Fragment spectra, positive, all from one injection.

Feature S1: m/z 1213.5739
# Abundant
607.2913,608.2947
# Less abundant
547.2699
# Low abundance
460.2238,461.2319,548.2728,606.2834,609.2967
Ion formula probably C72H77N8O10+. Much of the strong signal is not assigned to this ion. RT = 355 s

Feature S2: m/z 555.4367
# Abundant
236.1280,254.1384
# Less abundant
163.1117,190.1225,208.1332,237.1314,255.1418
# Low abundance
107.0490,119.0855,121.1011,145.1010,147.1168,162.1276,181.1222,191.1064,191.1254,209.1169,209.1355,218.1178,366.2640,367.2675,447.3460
Ion formula probably C31H59N2O6+. Confidence 0.57. RT = 356 s.
Annotated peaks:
366.2640 = C21H36NO4+
254.1384 = C13H20NO4+
236.1280 = C13H18NO3+
218.1178 = C13H16NO2+
209.1169 = C12H17O3+
208.1332 = C12H18NO2+
191.1064 = C12H15O2+
190.1225 = C12H16NO+
181.1222 = C11H17O2+
163.1117 = C11H15O+
162.1276 = C11H16N+
145.1010 = C11H13+
121.1011 = C9H13+

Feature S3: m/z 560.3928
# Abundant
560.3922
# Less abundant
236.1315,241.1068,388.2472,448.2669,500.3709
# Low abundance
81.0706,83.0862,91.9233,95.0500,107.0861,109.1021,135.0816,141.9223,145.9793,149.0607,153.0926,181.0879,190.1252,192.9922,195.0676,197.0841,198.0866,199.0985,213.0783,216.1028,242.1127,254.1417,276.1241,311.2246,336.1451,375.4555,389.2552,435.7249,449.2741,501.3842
Likely formula C31H55NO6 ([M+Na]+, ion C31H55NNaO6+). This scan alone may not settle the call. Confidence 0.79. RT = 356 s.
Annotated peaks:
560.3922 = C31H55NNaO6+ (precursor)
500.3709 = C29H51NNaO4+ loss of C2H4O2
449.2741 = C23H40NNaO6+•
448.2669 = C23H39NNaO6+
389.2552 = C21H36NNaO4+•
388.2472 = C21H35NNaO4+
276.1241 = C15H18NO4+
241.1068 = C12H17O5+
216.1028 = C13H14NO2+
213.0783 = C13H11NO2+•
199.0985 = C13H13NO+•
197.0841 = C13H11NO+•
195.0676 = C13H9NO+•
181.0879 = C13H11N+•
149.0607 = C9H9O2+
109.1021 = C8H13+
107.0861 = C8H11+
95.0500 = C6H7O+
83.0862 = C6H11+
81.0706 = C6H9+

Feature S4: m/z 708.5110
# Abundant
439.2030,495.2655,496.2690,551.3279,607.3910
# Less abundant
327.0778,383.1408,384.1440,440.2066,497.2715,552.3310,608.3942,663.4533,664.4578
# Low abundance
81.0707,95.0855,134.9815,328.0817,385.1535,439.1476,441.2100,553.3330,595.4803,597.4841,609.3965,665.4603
Ranked ion formulas (unconfirmed): C37H76NO7P2+, score 0.11. Mass differences fit C2H7N to 663.4533. RT = 357 s

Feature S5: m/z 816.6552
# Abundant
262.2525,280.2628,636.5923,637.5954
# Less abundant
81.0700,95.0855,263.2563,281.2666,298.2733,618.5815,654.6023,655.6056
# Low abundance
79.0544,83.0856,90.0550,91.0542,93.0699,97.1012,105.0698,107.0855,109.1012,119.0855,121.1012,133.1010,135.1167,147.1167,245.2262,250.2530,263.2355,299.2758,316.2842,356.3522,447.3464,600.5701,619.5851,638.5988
A weak lead: HexCer 40:1;O4, C46H89NO10, [M+H]+. Confidence 0.66. RT = 357 s.
Annotated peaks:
655.6056 = C44H79O3+
654.6023 = C40H80NO5+
636.5923 = C40H78NO4+
618.5815 = C40H76NO3+
356.3522 = C22H46NO2+
298.2733 = C18H36NO2+
280.2628 = C18H34NO+
262.2525 = C18H32N+
250.2530 = C17H32N+
245.2262 = C18H29+
147.1167 = C11H15+
135.1167 = C10H15+
133.1010 = C10H13+
121.1012 = C9H13+
119.0855 = C9H11+
109.1012 = C8H13+
107.0855 = C8H11+
105.0698 = C8H9+
97.1012 = C7H13+
95.0855 = C7H11+
93.0699 = C7H9+
91.0542 = C7H7+
90.0550 = C3H8NO2+
83.0856 = C6H11+
81.0700 = C6H9+
79.0544 = C6H7+

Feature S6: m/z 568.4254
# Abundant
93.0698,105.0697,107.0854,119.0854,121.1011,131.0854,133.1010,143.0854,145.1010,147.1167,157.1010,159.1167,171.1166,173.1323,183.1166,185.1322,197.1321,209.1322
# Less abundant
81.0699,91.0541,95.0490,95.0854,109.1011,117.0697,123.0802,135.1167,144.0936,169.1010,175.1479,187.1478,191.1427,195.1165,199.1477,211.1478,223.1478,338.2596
Ranked ion formulas (unconfirmed): C38H54N3O+, score 0.25. Low-mass fragments fit 173.1323 C13H17+, 171.1166 C13H15+, 169.1010 C13H13+, 159.1167 C12H15+, 157.1010 C12H13+, 147.1167 C11H15+, 145.1010 C11H13+, 143.0854 C11H11+, 135.1167 C10H15+, 133.1010 C10H13+, 131.0854 C10H11+, 121.1011 C9H13+, 119.0854 C9H11+, 117.0697 C9H9+, 109.1011 C8H13+, 107.0854 C8H11+, 105.0697 C8H9+, 95.0854 C7H11+, 95.0490 C6H7O+, 93.0698 C7H9+, 91.0541 C7H7+, 81.0699 C6H9+. Commonly read as 91.0541 (benzyl or tropylium), though other structures fit. RT = 357 s

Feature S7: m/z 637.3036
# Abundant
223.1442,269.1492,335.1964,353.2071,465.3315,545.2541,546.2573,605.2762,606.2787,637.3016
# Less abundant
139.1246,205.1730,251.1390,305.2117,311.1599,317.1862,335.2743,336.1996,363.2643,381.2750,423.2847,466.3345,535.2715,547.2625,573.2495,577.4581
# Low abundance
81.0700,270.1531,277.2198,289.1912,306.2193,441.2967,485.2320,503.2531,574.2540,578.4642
Mass differences fit CH4O to 605.2762. Low-mass fragments fit 81.0700 C6H9+. RT = 357 s

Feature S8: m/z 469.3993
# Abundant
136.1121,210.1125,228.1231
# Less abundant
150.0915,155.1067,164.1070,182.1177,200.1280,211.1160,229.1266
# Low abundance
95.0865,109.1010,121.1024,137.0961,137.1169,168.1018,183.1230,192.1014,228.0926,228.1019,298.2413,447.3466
Ranked ion formulas (unconfirmed): C27H53N2O4+, score 0.46. Low-mass fragments fit 164.1070 C10H14NO+, 155.1067 C9H15O2+, 150.0915 C9H12NO+, 137.0961 C9H13O+, 136.1121 C9H14N+, 109.1010 C8H13+. RT = 358 s

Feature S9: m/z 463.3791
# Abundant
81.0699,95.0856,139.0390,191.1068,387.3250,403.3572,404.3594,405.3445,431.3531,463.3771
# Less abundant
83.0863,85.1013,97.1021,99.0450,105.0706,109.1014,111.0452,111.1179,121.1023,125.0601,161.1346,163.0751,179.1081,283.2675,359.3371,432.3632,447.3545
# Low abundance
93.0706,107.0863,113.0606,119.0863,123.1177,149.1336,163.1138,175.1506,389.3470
Likely formula C29H50O4 ([M+H]+, ion C29H51O4+). Confidence 0.77. RT = 358 s.
Candidates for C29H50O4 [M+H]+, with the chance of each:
7% CC(=O)C12OC(C)(CCCC(C)CCCC(C)CCCC(C)C)CCC1(O)C(=O)C(C)=C2C
4% Alpha-Tocospiro A, CC(=O)C1(O)C(C)=C(C)C(=O)C12CCC(C)(CCCC(C)CCCC(C)CCCC(C)C)O2
89% something else
Annotated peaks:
463.3771 = C29H51O4+ (precursor)
431.3531 = C28H47O3+ loss of CH4O
403.3572 = C27H47O2+ loss of C2H4O2
387.3250 = C26H43O2+ loss of C3H8O2
191.1068 = C12H15O2+
163.0751 = C10H11O2+
139.0390 = C7H7O3+
125.0601 = C7H9O2+
123.1177 = C9H15+
119.0863 = C9H11+
113.0606 = C6H9O2+
109.1014 = C8H13+
107.0863 = C8H11+
105.0706 = C8H9+
99.0450 = C5H7O2+
97.1021 = C7H13+
95.0856 = C7H11+
93.0706 = C7H9+
85.1013 = C6H13+
83.0863 = C6H11+
81.0699 = C6H9+

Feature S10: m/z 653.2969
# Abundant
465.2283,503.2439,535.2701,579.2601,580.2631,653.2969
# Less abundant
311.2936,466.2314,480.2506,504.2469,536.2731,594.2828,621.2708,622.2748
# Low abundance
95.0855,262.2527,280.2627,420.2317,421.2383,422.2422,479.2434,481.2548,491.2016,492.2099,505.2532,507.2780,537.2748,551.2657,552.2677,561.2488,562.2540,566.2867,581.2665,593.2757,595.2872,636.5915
Ion formula probably C37H41N4O7+. Confidence 0.73. RT = 359 s.
Candidates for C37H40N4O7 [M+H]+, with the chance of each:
20% C=Cc1c2[nH]c(c1C)C=C1N=C(C(=C(O)C(=O)OC)C3=NC(=CC4=NC(=C2)C(C)=C4CC)C(C)=C3C(=O)OC)C(CCC(=O)OC)C1C
4% C=CC1=C(C)C2=NC1=CC1=NC(=C(CC)C1=CO)C=C1N=C(C(CC(=O)OC)=C3NC(=C2)C(C)C3CCC(=O)OC)C(C(=O)OC)=C1C
4% C=Cc1c(C)c2cc3nc(c4c5nc(cc6[nH]c(cc1[nH]2)c(C)c6CC)C(C)=C5C(=O)OC4(OC)C(=O)OC)C(CCC(=O)OC)C3C
72% something else
Annotated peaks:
653.2969 = C37H41N4O7+ (precursor)
621.2708 = C36H37N4O6+ loss of CH4O
593.2757 = C35H37N4O5+ loss of C2H4O2
579.2601 = C34H35N4O5+ loss of C3H6O2
562.2540 = C31H36N3O7+ loss of C6H5N
561.2488 = C34H33N4O4+ loss of C3H8O3
551.2657 = C33H35N4O4+

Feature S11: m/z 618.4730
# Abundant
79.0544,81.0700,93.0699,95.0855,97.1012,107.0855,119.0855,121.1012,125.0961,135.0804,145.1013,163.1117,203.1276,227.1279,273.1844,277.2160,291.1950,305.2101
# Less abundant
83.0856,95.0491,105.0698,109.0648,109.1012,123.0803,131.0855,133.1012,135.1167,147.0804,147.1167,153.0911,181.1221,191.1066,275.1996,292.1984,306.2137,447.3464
Ranked ion formulas (unconfirmed): C37H64NO6+, score 0.82. If right, neutral C37H60O6, [M+NH4]+. Assuming C37H64NO6+: assigned ions: 447.3464 C28H47O4+, 305.2101 C19H29O3+, 291.1950 C18H27O3+, 277.2160 C18H29O2+, 275.1996 C18H27O2+, 273.1844 C18H25O2+, 227.1279 C12H19O4+, 203.1276 C10H19O4+, 191.1066 C12H15O2+, 181.1221 C11H17O2+, 163.1117 C11H15O+, 153.0911 C9H13O2+, 147.1167 C11H15+, 147.0804 C10H11O+, 145.1013 C11H13+, 135.1167 C10H15+, 135.0804 C9H11O+, 133.1012 C10H13+, 131.0855 C10H11+, 125.0961 C8H13O+, 123.0803 C8H11O+, 121.1012 C9H13+, 119.0855 C9H11+, 109.1012 C8H13+, 109.0648 C7H9O+, 107.0855 C8H11+, 105.0698 C8H9+, 97.1012 C7H13+, 95.0855 C7H11+, 95.0491 C6H7O+, 93.0699 C7H9+, 83.0856 C6H11+, 81.0700 C6H9+, 79.0544 C6H7+. RT = 360 s

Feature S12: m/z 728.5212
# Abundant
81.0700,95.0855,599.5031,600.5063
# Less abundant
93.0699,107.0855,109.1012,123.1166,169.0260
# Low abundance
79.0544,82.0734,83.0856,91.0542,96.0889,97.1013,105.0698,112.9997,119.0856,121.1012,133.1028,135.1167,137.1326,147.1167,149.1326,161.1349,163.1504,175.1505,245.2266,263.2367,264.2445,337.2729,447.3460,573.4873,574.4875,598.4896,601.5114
Likely CCCCCC=CCC=CCCCCCCCC(=O)OCC(COP(=O)(O)OC)OC(=O)CCCCCCCC=CCC=CCCCCC or a close isomer (C40H71O8P, [M+NH4]+). Confidence 0.72. RT = 361 s.
Candidates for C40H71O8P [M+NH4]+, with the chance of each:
72% CCCCCC=CCC=CCCCCCCCC(=O)OCC(COP(=O)(O)OC)OC(=O)CCCCCCCC=CCC=CCCCCC
3% CCC=CCC=CCC=CCCCCCCCCCC(=O)OC(COC(=O)CCCCCCCC=CCCCCCC)COP(=O)(O)OC
25% something else
Annotated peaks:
599.5031 = C39H67O4+
573.4873 = C37H65O4+
447.3460 = C28H47O4+
337.2729 = C21H37O3+
263.2367 = C18H31O+
169.0260 = C4H10O5P+
149.1326 = C11H17+
147.1167 = C11H15+
137.1326 = C10H17+
135.1167 = C10H15+
123.1166 = C9H15+
121.1012 = C9H13+
119.0856 = C9H11+
112.9997 = CH6O4P+
109.1012 = C8H13+
107.0855 = C8H11+
105.0698 = C8H9+
97.1013 = C7H13+
95.0855 = C7H11+
93.0699 = C7H9+
91.0542 = C7H7+
83.0856 = C6H11+
81.0700 = C6H9+
79.0544 = C6H7+

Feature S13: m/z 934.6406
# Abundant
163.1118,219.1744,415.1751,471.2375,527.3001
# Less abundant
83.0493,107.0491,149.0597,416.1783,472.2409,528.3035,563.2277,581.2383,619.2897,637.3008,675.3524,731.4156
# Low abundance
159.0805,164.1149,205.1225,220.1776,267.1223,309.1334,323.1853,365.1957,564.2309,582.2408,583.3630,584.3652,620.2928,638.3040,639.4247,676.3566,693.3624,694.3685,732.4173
Likely CC(C)(C)c1cc(CCC(=O)OCC(CO)(COC(=O)CCc2cc(C(C)(C)C)c(O)c(C(C)(C)C)c2)COC(=O)CCc2cc(C(C)(C)C)c(O)c(C(C)(C)C)c2)cc(C(C)(C)C)c1O (C56H84O10, [M+NH4]+). Confidence 0.75. RT = 361 s.
Candidates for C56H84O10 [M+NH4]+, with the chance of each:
75% CC(C)(C)c1cc(CCC(=O)OCC(CO)(COC(=O)CCc2cc(C(C)(C)C)c(O)c(C(C)(C)C)c2)COC(=O)CCc2cc(C(C)(C)C)c(O)c(C(C)(C)C)c2)cc(C(C)(C)C)c1O
25% something else
Annotated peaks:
693.3624 = C40H53O10+
637.3008 = C36H45O10+
583.3630 = C35H51O7+
581.2383 = C32H37O10+
527.3001 = C31H43O7+
471.2375 = C27H35O7+
415.1751 = C23H27O7+
365.1957 = C20H29O6+
309.1334 = C16H21O6+
267.1223 = C14H19O5+
219.1744 = C15H23O+ (*Cc1cc(C(C)(C)C)c(O)c(C(C)(C)C)c1)
205.1225 = C13H17O2+
163.1118 = C11H15O+
159.0805 = C11H11O+
149.0597 = C9H9O2+
107.0491 = C7H7O+ hydroxybenzyl
83.0493 = C5H7O+

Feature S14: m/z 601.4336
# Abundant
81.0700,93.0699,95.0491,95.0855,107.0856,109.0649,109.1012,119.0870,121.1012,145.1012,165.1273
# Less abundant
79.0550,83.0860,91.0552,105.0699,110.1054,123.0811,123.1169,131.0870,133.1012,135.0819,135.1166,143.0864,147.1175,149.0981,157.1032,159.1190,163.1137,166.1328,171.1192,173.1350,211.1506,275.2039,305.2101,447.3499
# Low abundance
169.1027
Ranked ion formulas (unconfirmed): C33H61O9+, score 0.12. Low-mass fragments fit 147.1175 C11H15+, 145.1012 C11H13+, 135.1166 C10H15+, 133.1012 C10H13+, 123.1169 C9H15+, 123.0811 C8H11O+, 121.1012 C9H13+, 109.1012 C8H13+, 109.0649 C7H9O+, 107.0856 C8H11+, 105.0699 C8H9+, 95.0855 C7H11+, 95.0491 C6H7O+, 93.0699 C7H9+, 83.0860 C6H11+, 81.0700 C6H9+, 79.0550 C6H7+. RT = 362 s

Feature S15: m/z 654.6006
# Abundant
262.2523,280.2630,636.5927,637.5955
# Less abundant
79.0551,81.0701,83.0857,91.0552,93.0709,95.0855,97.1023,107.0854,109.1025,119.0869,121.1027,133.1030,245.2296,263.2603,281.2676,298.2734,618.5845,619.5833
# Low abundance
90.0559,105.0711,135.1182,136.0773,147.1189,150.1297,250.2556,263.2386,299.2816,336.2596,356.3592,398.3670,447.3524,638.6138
A weak lead: Cer 40:1;O4, C40H79NO5, [M+H]+. This scan alone may not settle the call. Confidence 0.69. RT = 362 s.
Annotated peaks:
636.5927 = C40H78NO4+ loss of H2O
618.5845 = C40H76NO3+ loss of 2 H2O
298.2734 = C18H36NO2+
280.2630 = C18H34NO+
262.2523 = C18H32N+
107.0854 = C8H11+
95.0855 = C7H11+
93.0709 = C7H9+
91.0552 = C7H7+
90.0559 = C3H8NO2+
83.0857 = C6H11+
81.0701 = C6H9+
79.0551 = C6H7+

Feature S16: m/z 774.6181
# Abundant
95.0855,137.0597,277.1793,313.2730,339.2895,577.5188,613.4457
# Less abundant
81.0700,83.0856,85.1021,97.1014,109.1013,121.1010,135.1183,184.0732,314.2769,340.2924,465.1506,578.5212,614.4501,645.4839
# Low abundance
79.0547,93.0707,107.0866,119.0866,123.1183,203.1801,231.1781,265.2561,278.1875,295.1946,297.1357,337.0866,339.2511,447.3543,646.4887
Low-mass fragments fit 121.1010 C9H13+, 109.1013 C8H13+, 97.1014 C7H13+, 95.0855 C7H11+, 83.0856 C6H11+, 81.0700 C6H9+. RT = 363 s

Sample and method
Sample origin: Zea mays with Bacillus subtilis
Acquired on: Q-Exactive
Preparation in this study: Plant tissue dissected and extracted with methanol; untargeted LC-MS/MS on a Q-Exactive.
Material: corn plant tissue
Extract: methanol
Treatment: Bacillus subtilis inoculation
Title: Corn-Bacillus Interaction V
Keywords: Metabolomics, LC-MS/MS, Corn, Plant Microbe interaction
